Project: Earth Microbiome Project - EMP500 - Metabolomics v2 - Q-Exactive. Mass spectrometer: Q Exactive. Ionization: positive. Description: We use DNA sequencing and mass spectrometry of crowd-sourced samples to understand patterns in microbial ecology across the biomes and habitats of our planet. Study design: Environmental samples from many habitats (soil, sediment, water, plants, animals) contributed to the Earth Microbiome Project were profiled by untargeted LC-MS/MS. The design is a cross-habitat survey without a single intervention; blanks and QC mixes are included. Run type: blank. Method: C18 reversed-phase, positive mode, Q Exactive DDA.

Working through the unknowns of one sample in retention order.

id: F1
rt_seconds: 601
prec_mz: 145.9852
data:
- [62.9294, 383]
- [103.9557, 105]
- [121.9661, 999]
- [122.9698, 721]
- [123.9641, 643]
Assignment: Reads as inorganic or metal-containing ion.

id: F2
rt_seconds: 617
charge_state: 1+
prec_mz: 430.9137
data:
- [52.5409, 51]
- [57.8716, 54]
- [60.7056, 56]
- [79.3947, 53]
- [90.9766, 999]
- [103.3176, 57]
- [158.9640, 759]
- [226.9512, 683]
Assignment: Probably not a sample metabolite as such: salt cluster ion, C6H6O12Na7+.

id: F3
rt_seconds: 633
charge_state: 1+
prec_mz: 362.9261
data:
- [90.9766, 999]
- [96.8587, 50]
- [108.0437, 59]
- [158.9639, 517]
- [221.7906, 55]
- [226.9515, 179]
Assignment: Reads as inorganic or metal-containing ion.

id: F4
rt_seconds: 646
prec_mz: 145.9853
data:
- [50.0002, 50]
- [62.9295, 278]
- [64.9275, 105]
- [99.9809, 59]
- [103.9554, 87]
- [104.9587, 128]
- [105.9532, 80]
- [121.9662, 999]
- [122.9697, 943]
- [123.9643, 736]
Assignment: Reads as inorganic or metal-containing ion.

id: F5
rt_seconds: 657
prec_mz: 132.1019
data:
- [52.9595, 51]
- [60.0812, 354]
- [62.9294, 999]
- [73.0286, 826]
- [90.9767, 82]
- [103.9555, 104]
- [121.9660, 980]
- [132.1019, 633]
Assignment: Ion C6H14NO2+, likely [M]+ of C6H14NO2; structure open. Much of the strong signal is not assigned to this ion.

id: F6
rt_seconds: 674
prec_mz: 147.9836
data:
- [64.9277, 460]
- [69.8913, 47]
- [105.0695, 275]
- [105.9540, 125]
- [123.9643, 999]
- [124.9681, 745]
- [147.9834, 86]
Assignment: Reads as inorganic or metal-containing ion.

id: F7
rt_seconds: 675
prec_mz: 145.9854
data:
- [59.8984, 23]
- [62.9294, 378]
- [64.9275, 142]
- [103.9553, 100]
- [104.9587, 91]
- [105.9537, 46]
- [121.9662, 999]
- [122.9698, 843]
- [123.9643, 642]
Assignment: Reads as inorganic or metal-containing ion.

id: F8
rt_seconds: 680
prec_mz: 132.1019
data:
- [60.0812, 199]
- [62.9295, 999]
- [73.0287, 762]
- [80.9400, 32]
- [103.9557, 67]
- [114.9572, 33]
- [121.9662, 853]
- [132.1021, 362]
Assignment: Ion C6H14NO2+, likely [M]+ of C6H14NO2; structure open. Much of the strong signal is not assigned to this ion.

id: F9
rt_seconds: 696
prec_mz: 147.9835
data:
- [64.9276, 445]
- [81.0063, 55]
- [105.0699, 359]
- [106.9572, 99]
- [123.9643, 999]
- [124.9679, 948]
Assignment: Reads as inorganic or metal-containing ion.

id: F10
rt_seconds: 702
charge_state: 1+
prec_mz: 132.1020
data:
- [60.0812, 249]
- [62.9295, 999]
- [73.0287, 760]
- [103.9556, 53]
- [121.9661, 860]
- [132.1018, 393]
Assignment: Ion C6H14NO2+, likely [M]+ of C6H14NO2; structure open. Much of the strong signal is not assigned to this ion.

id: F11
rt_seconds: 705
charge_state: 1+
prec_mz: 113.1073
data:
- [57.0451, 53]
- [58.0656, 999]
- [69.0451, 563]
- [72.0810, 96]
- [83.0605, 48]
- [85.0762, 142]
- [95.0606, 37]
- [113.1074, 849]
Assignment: Ion C6H13N2+, likely [M+H]+ of C6H12N2; structure open.
Ranked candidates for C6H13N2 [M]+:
- cyanomethyl-ethyl-dimethylazanium, CC[N+](C)(C)CC#N: 0.15
- other: 0.85
Assigned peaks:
- 57.0451 C2H5N2+ (C4H8 lost)
- 58.0656 C3H8N+ (C3H5N lost)
- 69.0451 C3H5N2+ (C3H8 lost)
- 72.0810 C4H10N+ (C2H3N lost)
- 83.0605 C4H7N2+ (C2H6 lost)
- 85.0762 C4H9N2+ (C2H4 lost)
- 113.1074 C6H13N2+ precursor

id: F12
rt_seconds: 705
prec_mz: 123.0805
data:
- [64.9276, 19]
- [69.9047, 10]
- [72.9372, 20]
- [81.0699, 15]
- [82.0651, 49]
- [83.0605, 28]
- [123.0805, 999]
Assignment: Ion formula probably C8H11O+. This scan alone may not settle the call.

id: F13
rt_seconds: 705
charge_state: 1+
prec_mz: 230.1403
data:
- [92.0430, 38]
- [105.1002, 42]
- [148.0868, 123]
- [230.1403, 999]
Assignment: Ion formula probably C12H16N5+.
Assigned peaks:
- 148.0868 C8H10N3+ (C4H6N2 lost)
- 230.1403 C12H16N5+ precursor

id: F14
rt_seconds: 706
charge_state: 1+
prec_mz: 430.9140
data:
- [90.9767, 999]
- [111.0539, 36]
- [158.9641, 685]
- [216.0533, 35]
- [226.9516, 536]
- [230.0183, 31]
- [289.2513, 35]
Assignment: Probably not a sample metabolite as such: salt cluster ion, C6H6O12Na7+.

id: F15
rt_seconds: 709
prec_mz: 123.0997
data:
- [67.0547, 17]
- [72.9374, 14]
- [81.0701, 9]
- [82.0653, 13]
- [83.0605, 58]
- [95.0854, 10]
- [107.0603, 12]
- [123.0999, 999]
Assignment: No annotation.

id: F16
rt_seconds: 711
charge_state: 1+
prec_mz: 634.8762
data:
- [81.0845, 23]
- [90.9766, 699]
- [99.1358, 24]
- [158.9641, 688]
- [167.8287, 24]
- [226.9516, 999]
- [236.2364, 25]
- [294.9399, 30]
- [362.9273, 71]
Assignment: Reads as inorganic or metal-containing ion.

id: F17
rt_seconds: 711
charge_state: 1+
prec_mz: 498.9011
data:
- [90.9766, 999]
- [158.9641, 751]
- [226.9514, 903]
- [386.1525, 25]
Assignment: Probably not a sample metabolite as such: salt cluster ion, C7H3O10F6Na6+.

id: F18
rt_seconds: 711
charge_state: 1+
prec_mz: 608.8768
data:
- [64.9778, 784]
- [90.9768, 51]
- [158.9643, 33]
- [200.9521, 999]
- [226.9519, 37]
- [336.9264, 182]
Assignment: Reads as inorganic or metal-containing ion.

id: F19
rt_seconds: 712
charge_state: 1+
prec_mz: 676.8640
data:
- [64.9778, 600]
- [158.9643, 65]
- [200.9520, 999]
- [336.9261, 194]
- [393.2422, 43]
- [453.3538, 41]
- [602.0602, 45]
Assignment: Reads as inorganic or metal-containing ion.

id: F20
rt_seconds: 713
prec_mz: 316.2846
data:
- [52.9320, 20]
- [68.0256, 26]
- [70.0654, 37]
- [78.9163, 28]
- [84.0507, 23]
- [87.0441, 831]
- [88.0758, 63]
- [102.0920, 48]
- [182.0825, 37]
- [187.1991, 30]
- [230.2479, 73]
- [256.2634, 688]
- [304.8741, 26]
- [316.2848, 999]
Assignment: Ion C18H38NO3+, likely [M+H]+ of C18H37NO3; structure open.
Ranked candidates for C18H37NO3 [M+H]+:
- 2-[dodecyl(2-hydroxyethyl)amino]ethyl acetate, CCCCCCCCCCCCN(CCO)CCOC(C)=O: 0.57
- other: 0.43
Assigned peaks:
- 70.0654 C4H8N+
- 87.0441 C4H7O2+
- 88.0758 C4H10NO+
- 102.0920 C5H12NO+
- 230.2479 C14H32NO+ (C4H6O2 lost)
- 256.2634 C16H34NO+ (C2H4O2 lost)
- 316.2848 C18H38NO3+ precursor

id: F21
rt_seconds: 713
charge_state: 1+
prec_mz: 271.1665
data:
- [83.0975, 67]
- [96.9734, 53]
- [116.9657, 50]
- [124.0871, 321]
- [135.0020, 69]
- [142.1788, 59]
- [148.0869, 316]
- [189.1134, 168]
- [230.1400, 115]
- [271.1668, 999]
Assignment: Ion formula probably C14H19N6+.
Assigned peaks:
- 124.0871 C6H10N3+ (C8H9N3 lost)
- 148.0869 C8H10N3+ (C6H9N3 lost)
- 189.1134 C10H13N4+ (C4H6N2 lost)
- 230.1400 C12H16N5+ (C2H3N lost)
- 271.1668 C14H19N6+ precursor

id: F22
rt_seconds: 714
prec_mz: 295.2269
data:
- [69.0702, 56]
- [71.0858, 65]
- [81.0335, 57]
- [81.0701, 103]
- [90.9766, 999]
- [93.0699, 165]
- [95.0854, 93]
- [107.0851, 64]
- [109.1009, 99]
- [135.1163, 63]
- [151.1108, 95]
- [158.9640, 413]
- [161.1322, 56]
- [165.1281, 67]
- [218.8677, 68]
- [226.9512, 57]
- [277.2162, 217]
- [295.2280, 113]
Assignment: Ion C18H31O3+, likely [M+H]+ of C18H30O3; structure open. Much of the strong signal is not assigned to this ion.

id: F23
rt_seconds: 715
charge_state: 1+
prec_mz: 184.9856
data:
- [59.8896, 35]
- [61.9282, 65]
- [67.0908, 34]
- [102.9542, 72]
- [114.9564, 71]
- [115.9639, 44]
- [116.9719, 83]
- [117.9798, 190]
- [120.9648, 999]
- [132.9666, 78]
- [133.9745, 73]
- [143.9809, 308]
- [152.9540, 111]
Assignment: Reads as inorganic or metal-containing ion.

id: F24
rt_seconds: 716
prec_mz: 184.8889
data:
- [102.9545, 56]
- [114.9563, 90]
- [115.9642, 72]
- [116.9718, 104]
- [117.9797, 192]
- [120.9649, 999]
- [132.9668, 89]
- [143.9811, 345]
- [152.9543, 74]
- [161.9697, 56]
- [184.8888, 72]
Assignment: Reads as inorganic or metal-containing ion.

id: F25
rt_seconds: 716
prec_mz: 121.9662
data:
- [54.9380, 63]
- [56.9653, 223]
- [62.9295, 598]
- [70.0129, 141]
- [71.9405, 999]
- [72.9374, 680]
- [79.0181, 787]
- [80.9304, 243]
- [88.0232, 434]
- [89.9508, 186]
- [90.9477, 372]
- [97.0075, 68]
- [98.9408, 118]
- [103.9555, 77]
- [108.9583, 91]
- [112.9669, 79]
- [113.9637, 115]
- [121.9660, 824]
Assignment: Reads as inorganic or metal-containing ion.
